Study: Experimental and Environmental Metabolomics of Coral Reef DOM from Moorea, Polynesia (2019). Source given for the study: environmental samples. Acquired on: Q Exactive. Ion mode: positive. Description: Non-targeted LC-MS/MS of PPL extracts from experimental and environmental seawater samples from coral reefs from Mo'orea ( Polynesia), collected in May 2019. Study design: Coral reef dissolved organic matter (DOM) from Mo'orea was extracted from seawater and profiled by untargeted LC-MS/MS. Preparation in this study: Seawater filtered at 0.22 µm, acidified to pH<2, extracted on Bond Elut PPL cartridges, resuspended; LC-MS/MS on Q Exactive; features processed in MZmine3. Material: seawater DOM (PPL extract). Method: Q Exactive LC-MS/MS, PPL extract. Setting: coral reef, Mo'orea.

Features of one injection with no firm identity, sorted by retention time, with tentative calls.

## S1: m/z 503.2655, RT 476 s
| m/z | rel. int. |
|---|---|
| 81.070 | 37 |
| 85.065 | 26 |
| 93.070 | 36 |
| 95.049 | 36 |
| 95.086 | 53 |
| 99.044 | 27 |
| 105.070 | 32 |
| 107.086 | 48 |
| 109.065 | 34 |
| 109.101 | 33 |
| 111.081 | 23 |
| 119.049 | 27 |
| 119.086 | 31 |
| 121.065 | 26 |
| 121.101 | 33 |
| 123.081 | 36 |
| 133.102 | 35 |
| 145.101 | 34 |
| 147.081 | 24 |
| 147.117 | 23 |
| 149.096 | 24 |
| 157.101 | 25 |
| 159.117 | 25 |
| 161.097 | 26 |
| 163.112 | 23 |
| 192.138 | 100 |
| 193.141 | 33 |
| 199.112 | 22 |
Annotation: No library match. Formula candidates: C29H35N4O4+ (score 0.26, explains 95%). Small ions: 163.112 C11H15O+, 159.117 C12H15+, 157.101 C12H13+, 149.096 C10H13O+, 147.117 C11H15+, 145.101 C11H13+, 133.102 C10H13+, 123.081 C8H11O+, 121.101 C9H13+, 121.065 C8H9O+, 119.086 C9H11+, 111.081 C7H11O+, 109.101 C8H13+, 109.065 C7H9O+, 107.086 C8H11+, 105.070 C8H9+, 99.044 C5H7O2+, 95.086 C7H11+, 95.049 C6H7O+, 93.070 C7H9+, 85.065 C5H9O+, 81.070 C6H9+.

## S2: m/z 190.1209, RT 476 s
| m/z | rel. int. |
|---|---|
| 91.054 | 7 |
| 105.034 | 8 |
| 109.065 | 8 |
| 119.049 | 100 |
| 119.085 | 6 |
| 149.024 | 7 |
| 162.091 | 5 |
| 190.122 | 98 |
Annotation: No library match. No formula scored well. Small ions: 119.085 C9H11+, 109.065 C7H9O+, 91.054 C7H7+.

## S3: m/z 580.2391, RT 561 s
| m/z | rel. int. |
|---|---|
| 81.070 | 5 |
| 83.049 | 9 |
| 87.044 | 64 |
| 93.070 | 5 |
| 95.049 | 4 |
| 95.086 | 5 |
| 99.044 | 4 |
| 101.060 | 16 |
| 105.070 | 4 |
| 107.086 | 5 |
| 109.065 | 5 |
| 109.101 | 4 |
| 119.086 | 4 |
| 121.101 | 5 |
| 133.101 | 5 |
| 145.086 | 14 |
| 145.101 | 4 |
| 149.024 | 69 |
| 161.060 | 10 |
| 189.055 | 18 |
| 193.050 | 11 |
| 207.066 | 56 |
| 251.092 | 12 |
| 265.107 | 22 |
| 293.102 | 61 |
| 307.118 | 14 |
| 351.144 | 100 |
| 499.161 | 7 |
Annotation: Tentative composition C28H38NO12+. (p = 0.77).
Assigned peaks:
  81.070 = C6H9+
  83.049 = C5H7O+
  87.044 = C4H7O2+
  93.070 = C7H9+
  95.049 = C6H7O+
  95.086 = C7H11+
  99.044 = C5H7O2+
  101.060 = C5H9O2+
  105.070 = C8H9+
  107.086 = C8H11+
  109.065 = C7H9O+
  109.101 = C8H13+
  119.086 = C9H11+
  121.101 = C9H13+
  133.101 = C10H13+
  145.086 = C7H13O3+
  145.101 = C11H13+
  149.024 = C8H5O3+
  161.060 = C10H9O2+
  189.055 = C11H9O3+
  193.050 = C10H9O4+
  207.066 = C11H11O4+
  251.092 = C13H15O5+
  265.107 = C14H17O5+
  293.102 = C15H17O6+
  307.118 = C16H19O6+
  351.144 = C18H23O7+
  499.161 = C26H27O10+ (loss of C2H11NO2)

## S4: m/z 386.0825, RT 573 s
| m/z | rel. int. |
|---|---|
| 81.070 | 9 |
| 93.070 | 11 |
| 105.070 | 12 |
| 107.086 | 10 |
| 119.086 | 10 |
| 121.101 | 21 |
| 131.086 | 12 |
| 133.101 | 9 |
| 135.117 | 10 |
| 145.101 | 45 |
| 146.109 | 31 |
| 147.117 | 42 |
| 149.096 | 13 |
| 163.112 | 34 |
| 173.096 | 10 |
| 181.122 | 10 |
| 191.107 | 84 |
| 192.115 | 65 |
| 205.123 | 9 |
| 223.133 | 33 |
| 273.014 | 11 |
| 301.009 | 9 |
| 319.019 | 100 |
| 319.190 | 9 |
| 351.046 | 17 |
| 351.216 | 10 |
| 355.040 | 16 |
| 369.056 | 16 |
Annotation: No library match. Formula candidates: C14H16N3O10+ (score 0.66, explains 94%); C17H21ClNO5S+ (score 0.10, explains 100%). If right, neutral C14H15N3O10, [M+H]+. Assuming C14H16N3O10+: assigned ions: 369.056 C14H13N2O10+, 355.040 C13H11N2O10+, 351.046 C14H11N2O9+, 319.019 C13H7N2O8+, 191.107 C12H15O2+, 173.096 C12H13O+, 163.112 C11H15O+, 149.096 C10H13O+, 147.117 C11H15+, 145.101 C11H13+, 133.101 C10H13+, 131.086 C10H11+, 121.101 C9H13+, 119.086 C9H11+, 107.086 C8H11+, 105.070 C8H9+, 93.070 C7H9+, 81.070 C6H9+. Mass differences fit NH3 to 369.056, CH5N to 355.040, H2O + NH3 to 351.046.

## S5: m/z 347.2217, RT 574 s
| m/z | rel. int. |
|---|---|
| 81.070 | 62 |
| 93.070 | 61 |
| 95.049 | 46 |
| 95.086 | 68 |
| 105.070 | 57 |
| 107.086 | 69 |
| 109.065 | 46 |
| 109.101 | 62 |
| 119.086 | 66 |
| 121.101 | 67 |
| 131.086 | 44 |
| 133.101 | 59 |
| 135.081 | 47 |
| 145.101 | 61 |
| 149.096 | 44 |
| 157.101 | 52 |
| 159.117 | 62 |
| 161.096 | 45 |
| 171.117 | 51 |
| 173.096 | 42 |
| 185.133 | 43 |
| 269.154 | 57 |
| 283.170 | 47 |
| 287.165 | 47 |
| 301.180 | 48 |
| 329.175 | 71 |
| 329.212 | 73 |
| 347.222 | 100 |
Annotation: Ion C21H31O4+, likely [M+H]+ of C21H30O4; structure open. (p = 0.83).
Assigned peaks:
  81.070 = C6H9+
  93.070 = C7H9+
  95.049 = C6H7O+
  95.086 = C7H11+
  105.070 = C8H9+
  107.086 = C8H11+
  109.065 = C7H9O+
  109.101 = C8H13+
  119.086 = C9H11+
  121.101 = C9H13+
  131.086 = C10H11+
  133.101 = C10H13+
  135.081 = C9H11O+
  145.101 = C11H13+
  149.096 = C10H13O+
  157.101 = C12H13+
  159.117 = C12H15+
  161.096 = C11H13O+
  171.117 = C13H15+
  173.096 = C12H13O+
  185.133 = C14H17+
  269.154 = C18H21O2+ (loss of C3H10O2)
  283.170 = C19H23O2+ (loss of C2H8O2)
  287.165 = C18H23O3+ (loss of C3H8O)
  301.180 = C19H25O3+ (loss of C2H6O)
  329.212 = C21H29O3+ (loss of H2O)
  347.222 = C21H31O4+ (precursor)

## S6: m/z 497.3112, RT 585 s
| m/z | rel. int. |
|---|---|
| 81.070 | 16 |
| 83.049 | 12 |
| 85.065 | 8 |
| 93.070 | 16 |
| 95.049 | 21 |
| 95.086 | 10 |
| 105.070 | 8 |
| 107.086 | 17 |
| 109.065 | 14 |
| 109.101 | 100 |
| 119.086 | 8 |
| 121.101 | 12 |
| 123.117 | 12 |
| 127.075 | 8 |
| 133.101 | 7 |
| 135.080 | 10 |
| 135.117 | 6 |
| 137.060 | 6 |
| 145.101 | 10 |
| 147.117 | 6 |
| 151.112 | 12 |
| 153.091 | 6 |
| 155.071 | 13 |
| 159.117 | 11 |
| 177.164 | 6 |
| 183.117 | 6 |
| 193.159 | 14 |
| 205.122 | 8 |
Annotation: Ion C27H45O8+, likely [M+H]+ of C27H44O8; structure open. (p = 0.85).
Assigned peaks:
  81.070 = C6H9+
  83.049 = C5H7O+
  85.065 = C5H9O+
  93.070 = C7H9+
  95.049 = C6H7O+
  95.086 = C7H11+
  105.070 = C8H9+
  107.086 = C8H11+
  109.065 = C7H9O+
  109.101 = C8H13+
  119.086 = C9H11+
  121.101 = C9H13+
  123.117 = C9H15+
  127.075 = C7H11O2+
  133.101 = C10H13+
  135.080 = C9H11O+
  135.117 = C10H15+
  137.060 = C8H9O2+
  145.101 = C11H13+
  147.117 = C11H15+
  151.112 = C10H15O+
  153.091 = C9H13O2+
  155.071 = C8H11O3+
  159.117 = C12H15+
  177.164 = C13H21+
  183.117 = C14H15+
  193.159 = C13H21O+
  205.122 = C13H17O2+

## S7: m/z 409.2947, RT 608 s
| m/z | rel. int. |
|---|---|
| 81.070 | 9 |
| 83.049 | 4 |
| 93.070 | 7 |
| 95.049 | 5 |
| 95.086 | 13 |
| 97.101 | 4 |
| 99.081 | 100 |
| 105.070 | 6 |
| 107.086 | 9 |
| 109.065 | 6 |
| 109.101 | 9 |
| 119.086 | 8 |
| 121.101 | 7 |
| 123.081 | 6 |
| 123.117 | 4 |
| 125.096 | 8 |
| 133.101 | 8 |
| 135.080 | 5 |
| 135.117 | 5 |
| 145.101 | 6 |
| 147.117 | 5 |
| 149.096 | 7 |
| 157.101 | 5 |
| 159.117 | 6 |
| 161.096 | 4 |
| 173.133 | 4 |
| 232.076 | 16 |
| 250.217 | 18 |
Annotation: Ion C24H41O5+, likely [M+H]+ of C24H40O5; structure open. (p = 0.82).
Assigned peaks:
  81.070 = C6H9+
  83.049 = C5H7O+
  93.070 = C7H9+
  95.049 = C6H7O+
  95.086 = C7H11+
  97.101 = C7H13+
  99.081 = C6H11O+
  105.070 = C8H9+
  107.086 = C8H11+
  109.065 = C7H9O+
  109.101 = C8H13+
  119.086 = C9H11+
  121.101 = C9H13+
  123.081 = C8H11O+
  123.117 = C9H15+
  125.096 = C8H13O+
  133.101 = C10H13+
  135.080 = C9H11O+
  135.117 = C10H15+
  145.101 = C11H13+
  147.117 = C11H15+
  149.096 = C10H13O+
  157.101 = C12H13+
  159.117 = C12H15+
  161.096 = C11H13O+
  173.133 = C13H17+

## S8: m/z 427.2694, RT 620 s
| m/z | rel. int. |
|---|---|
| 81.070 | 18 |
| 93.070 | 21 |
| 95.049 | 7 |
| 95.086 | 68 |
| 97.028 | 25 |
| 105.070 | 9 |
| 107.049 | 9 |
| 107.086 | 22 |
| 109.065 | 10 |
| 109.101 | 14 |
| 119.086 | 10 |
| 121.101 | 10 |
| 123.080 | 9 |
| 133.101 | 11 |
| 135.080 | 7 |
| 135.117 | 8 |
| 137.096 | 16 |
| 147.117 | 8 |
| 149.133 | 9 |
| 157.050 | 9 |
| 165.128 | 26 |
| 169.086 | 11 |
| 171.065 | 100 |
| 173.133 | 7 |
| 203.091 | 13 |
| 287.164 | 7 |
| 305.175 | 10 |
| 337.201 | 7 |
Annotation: Ion C23H39O7+, likely [M+H]+ of C23H38O7; structure open. (p = 0.87).
Assigned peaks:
  81.070 = C6H9+
  93.070 = C7H9+
  95.049 = C6H7O+
  95.086 = C7H11+
  97.028 = C5H5O2+
  105.070 = C8H9+
  107.049 = C7H7O+
  107.086 = C8H11+
  109.065 = C7H9O+
  109.101 = C8H13+
  119.086 = C9H11+
  121.101 = C9H13+
  123.080 = C8H11O+
  133.101 = C10H13+
  135.080 = C9H11O+
  135.117 = C10H15+
  137.096 = C9H13O+
  147.117 = C11H15+
  149.133 = C11H17+
  157.050 = C7H9O4+
  165.128 = C11H17O+
  169.086 = C9H13O3+
  171.065 = C8H11O4+
  173.133 = C13H17+
  203.091 = C9H15O5+
  337.201 = C19H29O5+ (loss of C4H10O2)

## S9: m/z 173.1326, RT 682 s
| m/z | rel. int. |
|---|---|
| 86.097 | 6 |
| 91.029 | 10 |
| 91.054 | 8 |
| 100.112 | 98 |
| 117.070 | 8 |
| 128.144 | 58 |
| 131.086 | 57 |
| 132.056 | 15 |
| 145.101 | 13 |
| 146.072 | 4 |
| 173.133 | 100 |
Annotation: The ion is C13H17+.

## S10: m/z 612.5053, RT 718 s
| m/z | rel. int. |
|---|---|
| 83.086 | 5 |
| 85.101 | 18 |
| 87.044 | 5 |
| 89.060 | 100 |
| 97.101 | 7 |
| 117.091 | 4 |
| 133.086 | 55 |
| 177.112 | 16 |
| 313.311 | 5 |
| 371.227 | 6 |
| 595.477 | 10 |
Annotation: Tentatively CCCCCCCCCCCCCCCCOCCOCCOCCOCCOCCOCCOCCOCCO or a related isomer (C32H66O9, [M+NH4]+). (p = 0.54).
Possible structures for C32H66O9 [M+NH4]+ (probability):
  CCCCCCCCCCCCCCCCOCCOCCOCCOCCOCCOCCOCCOCCO, p=0.54
  other, p=0.46
Assigned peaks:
  83.086 = C6H11+
  85.101 = C6H13+
  87.044 = C4H7O2+
  97.101 = C7H13+
  117.091 = C6H13O2+
  313.311 = C20H41O2+
  371.227 = C16H35O9+
  595.477 = C32H67O9+ (loss of NH3)

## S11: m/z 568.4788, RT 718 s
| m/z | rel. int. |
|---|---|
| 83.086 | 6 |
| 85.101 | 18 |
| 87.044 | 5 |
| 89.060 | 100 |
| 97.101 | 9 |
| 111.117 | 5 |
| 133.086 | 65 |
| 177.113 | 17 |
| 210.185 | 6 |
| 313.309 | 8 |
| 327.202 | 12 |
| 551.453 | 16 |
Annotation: Tentatively CCCCCCCCCCCCCCCCOCCOCCOCCOCCOCCOCCOCCO or a related isomer (C30H62O8, [M+NH4]+). (p = 0.70).
Possible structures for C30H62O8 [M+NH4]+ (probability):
  CCCCCCCCCCCCCCCCOCCOCCOCCOCCOCCOCCOCCO, p=0.70
  other, p=0.30
Assigned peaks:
  83.086 = C6H11+
  85.101 = C6H13+
  87.044 = C4H7O2+
  97.101 = C7H13+
  111.117 = C8H15+
  210.185 = C13H24NO+
  327.202 = C14H31O8+
  551.453 = C30H63O8+ (loss of NH3)

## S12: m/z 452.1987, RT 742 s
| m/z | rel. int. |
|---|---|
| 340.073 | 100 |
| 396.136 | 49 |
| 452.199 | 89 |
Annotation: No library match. Formula candidates: C26H31NO4P+ (score 0.37, explains 100%). Mass differences fit C4H8 to 396.136.

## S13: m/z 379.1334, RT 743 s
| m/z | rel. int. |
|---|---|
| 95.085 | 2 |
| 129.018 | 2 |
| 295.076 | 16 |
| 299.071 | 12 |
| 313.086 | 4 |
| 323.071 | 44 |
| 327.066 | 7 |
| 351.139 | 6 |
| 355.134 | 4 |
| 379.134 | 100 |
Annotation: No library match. Formula candidates: C26H19O3+ (score 0.72, explains 78%). Assuming C26H19O3+: assigned ions: 351.139 C25H19O2+, 313.086 C21H13O3+, 299.071 C20H11O3+, 295.076 C21H11O2+. Mass differences fit CO to 351.139, C4H8 to 323.071.

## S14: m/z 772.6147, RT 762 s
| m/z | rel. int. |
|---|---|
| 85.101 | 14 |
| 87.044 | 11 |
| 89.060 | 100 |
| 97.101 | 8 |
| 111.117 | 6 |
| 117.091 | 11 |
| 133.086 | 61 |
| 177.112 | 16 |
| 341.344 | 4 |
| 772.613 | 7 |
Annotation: [M+NH4]+ of C40H82O12; probably CCCCCCCCCCCCCCCCCCOCCOCCOCCOCCOCCOCCOCCOCCOCCOCCOCCO or a near isomer. (p = 0.71).
Possible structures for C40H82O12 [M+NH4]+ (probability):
  CCCCCCCCCCCCCCCCCCOCCOCCOCCOCCOCCOCCOCCOCCOCCOCCOCCO, p=0.71
  other, p=0.29
Assigned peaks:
  85.101 = C6H13+
  87.044 = C4H7O2+
  89.060 = C4H9O2+
  97.101 = C7H13+
  111.117 = C8H15+
  117.091 = C6H13O2+
  133.086 = C6H13O3+
  177.112 = C8H17O4+
  772.613 = C40H86NO12+ (precursor)

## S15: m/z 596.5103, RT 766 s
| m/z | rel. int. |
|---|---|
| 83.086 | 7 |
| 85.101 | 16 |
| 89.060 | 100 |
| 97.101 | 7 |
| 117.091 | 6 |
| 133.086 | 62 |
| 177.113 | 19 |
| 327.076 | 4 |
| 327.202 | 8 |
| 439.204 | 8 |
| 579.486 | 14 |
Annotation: Tentatively CCCCCCCCCCCCCCCCCCOCCOCCOCCOCCOCCOCCOCCO or a related isomer (C32H66O8, [M+NH4]+). (p = 0.64).
Possible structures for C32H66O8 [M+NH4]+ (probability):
  CCCCCCCCCCCCCCCCCCOCCOCCOCCOCCOCCOCCOCCO, p=0.64
  other, p=0.36
Assigned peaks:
  83.086 = C6H11+
  85.101 = C6H13+
  97.101 = C7H13+
  117.091 = C6H13O2+
  327.202 = C14H31O8+
